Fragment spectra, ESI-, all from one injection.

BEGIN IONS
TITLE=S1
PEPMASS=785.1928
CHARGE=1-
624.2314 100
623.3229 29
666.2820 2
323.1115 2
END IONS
Composition C37H37O19-; not identified further. This scan alone may not settle the call. Much of the strong signal is not assigned to this ion. It comes off at 44.8 min. Collision energy 35.

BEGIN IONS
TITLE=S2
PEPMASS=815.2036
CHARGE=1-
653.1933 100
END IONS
Best ion formula, uncertain: C38H39O20-. This scan alone may not settle the call. It comes off at 44.9 min. Collision energy 35.

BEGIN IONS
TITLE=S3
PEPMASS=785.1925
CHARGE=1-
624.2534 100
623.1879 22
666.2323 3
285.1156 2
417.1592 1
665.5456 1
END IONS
Best ion formula, uncertain: C37H37O19-. This scan alone may not settle the call. Much of the strong signal is not assigned to this ion. It comes off at 44.9 min. Collision energy 35.

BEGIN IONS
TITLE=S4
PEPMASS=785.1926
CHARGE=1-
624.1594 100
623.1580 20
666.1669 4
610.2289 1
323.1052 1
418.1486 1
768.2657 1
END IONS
Composition C37H37O19-; not identified further. This scan alone may not settle the call. It comes off at 44.9 min. Collision energy 35.

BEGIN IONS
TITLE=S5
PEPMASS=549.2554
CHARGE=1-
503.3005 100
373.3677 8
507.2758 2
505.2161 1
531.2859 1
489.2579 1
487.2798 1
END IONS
Best ion formula, uncertain: C25H41O13-. This scan alone may not settle the call. Much of the strong signal is not assigned to this ion. It comes off at 44.9 min. Collision energy 35.

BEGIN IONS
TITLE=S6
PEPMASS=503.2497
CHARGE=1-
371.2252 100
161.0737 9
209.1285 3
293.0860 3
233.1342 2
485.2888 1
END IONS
Best ion formula, uncertain: C24H39O11-. This ion alone may not settle the call. It comes off at 44.9 min. Collision energy 35.

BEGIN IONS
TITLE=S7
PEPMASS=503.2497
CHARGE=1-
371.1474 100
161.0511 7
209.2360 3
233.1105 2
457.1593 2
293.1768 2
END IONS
Best ion formula, uncertain: C24H39O11-. This ion alone may not settle the call. It comes off at 45.0 min. Collision energy 35.

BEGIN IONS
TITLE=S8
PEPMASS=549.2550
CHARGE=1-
503.2148 100 C23H35O12- (loss of C2H6O)
373.2521 52
531.3246 13
504.2486 11
374.3088 9
489.2816 8
507.2296 8
532.3277 5
417.4102 3
508.2490 3
387.0793 3
505.4926 2
446.4778 2
488.2681 1
225.0179 1
490.3337 1
530.6656 1
416.7286 1
309.2781 1
END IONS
Best ion formula, uncertain: C25H41O13-. This scan alone may not settle the call. Confidence 0.88. It comes off at 45.0 min. Collision energy 35.

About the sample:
Listed for the study as a whole: Petroselinum crispum, blank sample
Acquired on: LTQ-FT (Thermo Fisher Scientific)
Sample: treatment: greenhouse grown; tissue: shoot; cultivar: Paramount; organism: Petroselinum crispum
Dataset: LC-MS analysis of parsley
